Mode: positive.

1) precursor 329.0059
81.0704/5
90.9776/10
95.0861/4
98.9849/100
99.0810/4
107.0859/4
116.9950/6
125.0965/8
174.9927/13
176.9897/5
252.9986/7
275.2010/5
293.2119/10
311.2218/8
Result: By mass alone: 125.0965 C8H13O+, 81.0704 C6H9+. Observed at 20.2 min.

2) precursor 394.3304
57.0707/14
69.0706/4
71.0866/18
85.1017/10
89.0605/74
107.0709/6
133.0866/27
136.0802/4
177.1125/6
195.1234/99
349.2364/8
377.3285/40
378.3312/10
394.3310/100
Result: By mass alone: 133.0866 C6H13O3+, 107.0709 C4H11O3+, 89.0605 C4H9O2+, 85.1017 C6H13+. Commonly read as 133.0866 (polyethylene glycol unit), 89.0605 (polyethylene glycol unit), though other structures fit. Observed at 23.2 min.

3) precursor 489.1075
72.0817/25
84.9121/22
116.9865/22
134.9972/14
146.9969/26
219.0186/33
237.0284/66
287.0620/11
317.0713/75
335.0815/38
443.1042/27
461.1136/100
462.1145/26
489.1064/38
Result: Precursor loses CO to 461.1136, CH2O2 to 443.1042. Observed at 14.2 min.

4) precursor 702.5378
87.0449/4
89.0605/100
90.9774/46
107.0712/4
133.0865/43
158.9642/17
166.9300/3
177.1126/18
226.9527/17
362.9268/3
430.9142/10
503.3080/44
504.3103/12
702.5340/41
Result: [M+NH4]+ of C35H72O12; a weak lead is CCCCCCCCCCCCCOCCOCCOCCOCCOCCOCCOCCOCCOCCOCCOCCO or something close to it. Confidence 0.56. Observed at 24.7 min.
Peak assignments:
- m/z 87.0449 C4H7O2+
- m/z 89.0605 C4H9O2+
- m/z 107.0712 C4H11O3+
- m/z 133.0865 C6H13O3+
- m/z 177.1126 C8H17O4+
- m/z 503.3080 C22H47O12+
- m/z 702.5340 C35H76NO12+ precursor
Chance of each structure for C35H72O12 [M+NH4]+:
- 0.56 CCCCCCCCCCCCCOCCOCCOCCOCCOCCOCCOCCOCCOCCOCCOCCO
- 0.44 none of these

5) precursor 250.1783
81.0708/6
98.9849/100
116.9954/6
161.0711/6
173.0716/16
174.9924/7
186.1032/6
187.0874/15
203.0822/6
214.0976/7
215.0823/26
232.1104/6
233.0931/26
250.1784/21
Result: By mass alone: 81.0708 C6H9+. Observed at 22.1 min.

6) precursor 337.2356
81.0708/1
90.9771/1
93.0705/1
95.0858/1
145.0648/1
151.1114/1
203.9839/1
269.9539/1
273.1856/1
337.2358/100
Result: Tentative composition C18H34NaO4+. The call may need more than this one scan. Observed at 21.1 min.

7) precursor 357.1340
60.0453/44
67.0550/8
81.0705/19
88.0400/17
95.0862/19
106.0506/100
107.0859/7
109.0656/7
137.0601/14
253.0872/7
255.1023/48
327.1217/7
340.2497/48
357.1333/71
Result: The ion is C20H21O6+. Some main peaks are unassigned, so the spectrum may be mixed. Observed at 13.8 min.

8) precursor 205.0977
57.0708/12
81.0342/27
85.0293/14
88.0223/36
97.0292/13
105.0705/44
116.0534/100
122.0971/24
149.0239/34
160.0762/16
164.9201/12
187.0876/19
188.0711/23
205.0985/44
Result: Tentative composition C11H13N2O2+. Observed at 20.4 min.

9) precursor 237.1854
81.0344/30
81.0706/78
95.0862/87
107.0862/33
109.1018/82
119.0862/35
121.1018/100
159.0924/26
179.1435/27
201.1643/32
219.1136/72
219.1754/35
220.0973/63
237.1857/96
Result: C15H25O2+; most likely C15H24O2 as [M+H]+. No structure assigned. Confidence 0.88. Observed at 21.2 min.
Peak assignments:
- m/z 81.0344 C5H5O+
- m/z 81.0706 C6H9+
- m/z 95.0862 C7H11+
- m/z 107.0862 C8H11+
- m/z 109.1018 C8H13+
- m/z 119.0862 C9H11+
- m/z 121.1018 C9H13+
- m/z 179.1435 C12H19O+ (C3H6O lost)
- m/z 201.1643 C15H21+ (2 H2O lost)
- m/z 219.1754 C15H23O+ (H2O lost)
- m/z 237.1857 C15H25O2+ precursor

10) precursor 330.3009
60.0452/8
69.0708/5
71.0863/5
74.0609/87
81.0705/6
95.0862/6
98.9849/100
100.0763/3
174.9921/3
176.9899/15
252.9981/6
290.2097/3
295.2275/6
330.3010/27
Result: The ion is C19H40NO3+. Some main peaks are unassigned, so the spectrum may be mixed. Observed at 22.3 min.

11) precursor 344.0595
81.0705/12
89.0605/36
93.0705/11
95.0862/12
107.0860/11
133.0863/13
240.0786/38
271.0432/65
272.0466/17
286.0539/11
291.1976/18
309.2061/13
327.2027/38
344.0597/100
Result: By mass alone: 133.0863 C6H13O3+, 107.0860 C8H11+, 95.0862 C7H11+, 93.0705 C7H9+, 89.0605 C4H9O2+, 81.0705 C6H9+. Commonly read as 133.0863 (polyethylene glycol unit), 89.0605 (polyethylene glycol unit), though other structures fit. Observed at 15.8 min.

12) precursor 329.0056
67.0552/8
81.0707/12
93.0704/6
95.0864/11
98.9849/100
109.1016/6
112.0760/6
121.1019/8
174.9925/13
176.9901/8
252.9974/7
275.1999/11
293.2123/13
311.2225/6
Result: By mass alone: 121.1019 C9H13+, 112.0760 C6H10NO+, 109.1016 C8H13+, 95.0864 C7H11+, 93.0704 C7H9+, 81.0707 C6H9+. Observed at 15.2 min.

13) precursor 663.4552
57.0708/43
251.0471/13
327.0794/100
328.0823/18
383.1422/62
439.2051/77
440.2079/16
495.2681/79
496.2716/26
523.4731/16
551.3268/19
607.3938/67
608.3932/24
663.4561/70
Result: [M+H]+ of C42H63O4P; probably Tris(2,4-di-tert-butylphenyl)phosphate, CC(C)(C)c1ccc(OP(=O)(Oc2ccc(C(C)(C)C)cc2C(C)(C)C)Oc2ccc(C(C)(C)C)cc2C(C)(C)C)c(C(C)(C)C)c1 or a near isomer. Likely class: Organic phosphoric acids and derivatives. Confidence 0.78. Observed at 22.9 min.
Peak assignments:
- m/z 57.0708 C4H9+
- m/z 327.0794 C18H16O4P+
- m/z 383.1422 C22H24O4P+
- m/z 439.2051 C26H32O4P+
- m/z 495.2681 C30H40O4P+
- m/z 607.3938 C38H56O4P+ (C4H8 lost)
- m/z 663.4561 C42H64O4P+ precursor
Chance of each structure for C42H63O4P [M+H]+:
- 0.30 Tris(2,4-di-tert-butylphenyl)phosphate, CC(C)(C)c1ccc(OP(=O)(Oc2ccc(C(C)(C)C)cc2C(C)(C)C)Oc2ccc(C(C)(C)C)cc2C(C)(C)C)c(C(C)(C)C)c1
- 0.05 tris(3,5-ditert-butylphenyl) phosphate, CC(C)(C)c1cc(OP(=O)(Oc2cc(C(C)(C)C)cc(C(C)(C)C)c2)Oc2cc(C(C)(C)C)cc(C(C)(C)C)c2)cc(C(C)(C)C)c1
- 0.05 tris[2-(2,4,4-trimethylpentan-2-yl)phenyl] phosphate, CC(C)(C)CC(C)(C)c1ccccc1OP(=O)(Oc1ccccc1C(C)(C)CC(C)(C)C)Oc1ccccc1C(C)(C)CC(C)(C)C
- 0.60 none of these

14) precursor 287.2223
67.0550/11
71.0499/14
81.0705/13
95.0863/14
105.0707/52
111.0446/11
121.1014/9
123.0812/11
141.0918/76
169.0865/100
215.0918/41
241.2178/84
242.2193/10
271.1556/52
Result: Tentative composition C16H31O4+. Confidence 0.85. Observed at 17.7 min.
Peak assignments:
- m/z 67.0550 C5H7+
- m/z 71.0499 C4H7O+
- m/z 81.0705 C6H9+
- m/z 95.0863 C7H11+
- m/z 105.0707 C8H9+
- m/z 111.0446 C6H7O2+
- m/z 121.1014 C9H13+
- m/z 123.0812 C8H11O+
- m/z 141.0918 C8H13O2+
- m/z 241.2178 C15H29O2+ (CH2O2 lost)

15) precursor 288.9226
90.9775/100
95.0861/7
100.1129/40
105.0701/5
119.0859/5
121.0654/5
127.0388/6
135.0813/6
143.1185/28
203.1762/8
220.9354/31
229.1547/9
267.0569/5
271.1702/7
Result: No annotation. Observed at 19.0 min.

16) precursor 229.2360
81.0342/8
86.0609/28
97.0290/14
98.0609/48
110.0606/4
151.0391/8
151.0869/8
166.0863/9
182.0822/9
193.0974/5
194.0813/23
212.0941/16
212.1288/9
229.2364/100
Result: No annotation. Observed at 23.8 min.

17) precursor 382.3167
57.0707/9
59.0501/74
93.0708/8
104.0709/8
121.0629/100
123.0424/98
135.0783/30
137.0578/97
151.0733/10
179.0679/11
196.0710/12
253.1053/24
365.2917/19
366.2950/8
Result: Precursor loses NH3 to 365.2917. By mass alone: 104.0709 C4H10NO2+, 93.0708 C7H9+. Observed at 21.8 min.

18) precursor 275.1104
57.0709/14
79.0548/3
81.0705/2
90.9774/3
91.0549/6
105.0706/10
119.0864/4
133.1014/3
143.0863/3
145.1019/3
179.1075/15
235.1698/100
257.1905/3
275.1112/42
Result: By mass alone: 105.0706 C8H9+, 91.0549 C7H7+. Observed at 22.9 min.

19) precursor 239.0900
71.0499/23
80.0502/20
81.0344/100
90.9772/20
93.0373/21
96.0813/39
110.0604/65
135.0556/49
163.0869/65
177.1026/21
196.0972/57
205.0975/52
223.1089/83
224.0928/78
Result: By mass alone: 135.0556 C7H7N2O+, 110.0604 C6H8NO+, 96.0813 C6H10N+, 80.0502 C5H6N+, 71.0499 C4H7O+. Observed at 24.0 min.

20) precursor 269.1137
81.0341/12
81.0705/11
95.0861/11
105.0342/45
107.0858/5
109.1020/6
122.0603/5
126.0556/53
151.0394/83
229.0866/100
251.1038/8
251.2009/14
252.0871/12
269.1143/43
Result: Tentative composition C12H17N2O5+. Confidence 0.58. Observed at 22.0 min.
Peak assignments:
- m/z 81.0341 C5H5O+
- m/z 81.0705 C6H9+
- m/z 95.0861 C7H11+
- m/z 105.0342 C7H5O+
- m/z 107.0858 C8H11+
- m/z 109.1020 C8H13+
- m/z 122.0603 C7H8NO+
- m/z 126.0556 C6H8NO2+
- m/z 151.0394 C8H7O3+
- m/z 251.1038 C12H15N2O4+ (H2O lost)
- m/z 252.0871 C12H14NO5+ (NH3 lost)
- m/z 269.1143 C12H17N2O5+ precursor

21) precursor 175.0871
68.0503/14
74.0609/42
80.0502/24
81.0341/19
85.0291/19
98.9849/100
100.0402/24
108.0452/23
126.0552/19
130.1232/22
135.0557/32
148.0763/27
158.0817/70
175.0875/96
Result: Tentative composition C10H11N2O+. The call may need more than this one scan. Observed at 20.9 min.

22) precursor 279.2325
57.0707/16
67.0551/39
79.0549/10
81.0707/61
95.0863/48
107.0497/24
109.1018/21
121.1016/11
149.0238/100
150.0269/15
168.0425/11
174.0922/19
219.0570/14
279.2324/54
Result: The ion is C18H31O2+. Confidence 1.00. Observed at 18.8 min.
Peak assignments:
- m/z 57.0707 C4H9+
- m/z 67.0551 C5H7+
- m/z 79.0549 C6H7+
- m/z 81.0707 C6H9+
- m/z 95.0863 C7H11+
- m/z 107.0497 C7H7O+
- m/z 109.1018 C8H13+
- m/z 121.1016 C9H13+
- m/z 279.2324 C18H31O2+ precursor

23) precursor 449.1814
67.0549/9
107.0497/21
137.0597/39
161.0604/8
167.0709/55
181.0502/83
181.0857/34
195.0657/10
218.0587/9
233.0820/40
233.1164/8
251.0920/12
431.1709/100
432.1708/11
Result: C23H29O9+; most likely C23H28O9 as [M+H]+. No structure assigned. Confidence 0.97. Observed at 14.0 min.
Peak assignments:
- m/z 67.0549 C5H7+
- m/z 107.0497 C7H7O+
- m/z 137.0597 C8H9O2+
- m/z 161.0604 C10H9O2+
- m/z 167.0709 C9H11O3+
- m/z 181.0502 C9H9O4+
- m/z 195.0657 C10H11O4+
- m/z 233.0820 C13H13O4+
- m/z 251.0920 C13H15O5+

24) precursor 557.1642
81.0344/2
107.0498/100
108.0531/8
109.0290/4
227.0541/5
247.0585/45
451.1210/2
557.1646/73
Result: [M+Na]+ of C26H30O12; a weak lead is CC(=O)OCC1OC(Oc2ccc(COC(=O)C(O)(CC(=O)O)Cc3ccccc3)cc2)C(O)C(O)C1O or something close to it. Confidence 0.52. Observed at 13.8 min.
Peak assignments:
- m/z 107.0498 C7H7O+
- m/z 227.0541 C8H12NaO6+
- m/z 247.0585 C11H12NaO5+
- m/z 557.1646 C26H30NaO12+ precursor
Chance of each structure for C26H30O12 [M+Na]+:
- 0.52 CC(=O)OCC1OC(Oc2ccc(COC(=O)C(O)(CC(=O)O)Cc3ccccc3)cc2)C(O)C(O)C1O
- 0.48 none of these

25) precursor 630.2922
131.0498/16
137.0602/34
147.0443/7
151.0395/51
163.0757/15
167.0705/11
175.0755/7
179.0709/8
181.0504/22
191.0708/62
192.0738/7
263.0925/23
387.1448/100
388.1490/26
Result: C33H44NO11+; most likely C33H40O11 as [M+NH4]+. No structure assigned. Confidence 0.96. Observed at 15.2 min.
Peak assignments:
- m/z 131.0498 C9H7O+
- m/z 137.0602 C8H9O2+
- m/z 147.0443 C9H7O2+
- m/z 151.0395 C8H7O3+
- m/z 163.0757 C10H11O2+
- m/z 167.0705 C9H11O3+
- m/z 175.0755 C11H11O2+
- m/z 179.0709 C10H11O3+
- m/z 181.0504 C9H9O4+
- m/z 191.0708 C11H11O3+
- m/z 263.0925 C14H15O5+

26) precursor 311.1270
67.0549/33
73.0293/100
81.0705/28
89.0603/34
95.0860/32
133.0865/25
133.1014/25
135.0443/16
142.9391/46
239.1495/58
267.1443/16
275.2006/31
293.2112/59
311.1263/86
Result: By mass alone: 133.0865 C6H13O3+, 95.0860 C7H11+, 89.0603 C4H9O2+, 81.0705 C6H9+, 73.0293 C3H5O2+, 67.0549 C5H7+. Commonly read as 133.0865 (polyethylene glycol unit), 89.0603 (polyethylene glycol unit), though other structures fit. Observed at 21.5 min.

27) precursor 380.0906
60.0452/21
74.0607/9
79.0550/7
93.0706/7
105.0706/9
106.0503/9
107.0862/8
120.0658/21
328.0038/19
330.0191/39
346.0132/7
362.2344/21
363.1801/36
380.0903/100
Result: By mass alone: 120.0658 C4H10NO3+, 107.0862 C8H11+, 106.0503 C3H8NO3+, 105.0706 C8H9+, 93.0706 C7H9+, 79.0550 C6H7+, 74.0607 C3H8NO+. Observed at 16.7 min.

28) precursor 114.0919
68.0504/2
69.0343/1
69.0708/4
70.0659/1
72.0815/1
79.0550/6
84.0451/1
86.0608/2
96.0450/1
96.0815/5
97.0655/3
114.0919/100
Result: C6H12NO+; most likely C6H11NO as [M+H]+. No structure assigned. Confidence 0.87. Observed at 19.4 min.
Peak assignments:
- m/z 68.0504 C4H6N+ (C2H6O lost)
- m/z 69.0343 C4H5O+ (C2H7N lost)
- m/z 69.0708 C5H9+ (CH3NO lost)
- m/z 70.0659 C4H8N+ (C2H4O lost)
- m/z 72.0815 C4H10N+ (C2H2O lost)
- m/z 79.0550 C6H7+ (H2O + NH3 lost)
- m/z 84.0451 C4H6NO+ (C2H6 lost)
- m/z 86.0608 C4H8NO+ (C2H4 lost)
- m/z 96.0815 C6H10N+ (H2O lost)
- m/z 97.0655 C6H9O+ (NH3 lost)
- m/z 114.0919 C6H12NO+ precursor
Chance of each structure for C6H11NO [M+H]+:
- 0.35 Caprolactam, OC1=NCCCCC1
- 0.65 none of these

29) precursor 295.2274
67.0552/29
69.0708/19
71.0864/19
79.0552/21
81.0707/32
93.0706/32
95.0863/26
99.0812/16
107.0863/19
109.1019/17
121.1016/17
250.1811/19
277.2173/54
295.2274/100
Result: C18H31O3+; most likely C18H30O3 as [M+H]+. No structure assigned. Confidence 0.95. Observed at 18.9 min.
Peak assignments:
- m/z 67.0552 C5H7+
- m/z 69.0708 C5H9+
- m/z 71.0864 C5H11+
- m/z 79.0552 C6H7+
- m/z 81.0707 C6H9+
- m/z 93.0706 C7H9+
- m/z 95.0863 C7H11+
- m/z 99.0812 C6H11O+
- m/z 107.0863 C8H11+
- m/z 109.1019 C8H13+
- m/z 121.1016 C9H13+
- m/z 277.2173 C18H29O2+ (H2O lost)
- m/z 295.2274 C18H31O3+ precursor

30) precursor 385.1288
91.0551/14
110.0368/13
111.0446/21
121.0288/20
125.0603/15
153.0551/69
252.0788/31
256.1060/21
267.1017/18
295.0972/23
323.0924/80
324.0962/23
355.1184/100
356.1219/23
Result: The ion is C21H21O7+. Confidence 1.00. Observed at 14.5 min.
Peak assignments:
- m/z 91.0551 C7H7+
- m/z 110.0368 C6H6O2+•
- m/z 111.0446 C6H7O2+
- m/z 121.0288 C7H5O2+
- m/z 125.0603 C7H9O2+
- m/z 153.0551 C8H9O3+
- m/z 252.0788 C16H12O3+•
- m/z 295.0972 C18H15O4+ (C3H6O3 lost)
- m/z 323.0924 C19H15O5+ (C2H6O2 lost)

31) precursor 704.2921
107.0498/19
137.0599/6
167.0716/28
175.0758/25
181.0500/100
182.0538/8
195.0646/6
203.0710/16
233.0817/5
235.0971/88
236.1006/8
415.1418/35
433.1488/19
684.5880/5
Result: By mass alone: 167.0716 C9H11O3+, 107.0498 C7H7O+. Observed at 13.8 min.

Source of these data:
Species: Cyrtopodium glutiniferum
MS platform: Q Exactive Plus
Preparation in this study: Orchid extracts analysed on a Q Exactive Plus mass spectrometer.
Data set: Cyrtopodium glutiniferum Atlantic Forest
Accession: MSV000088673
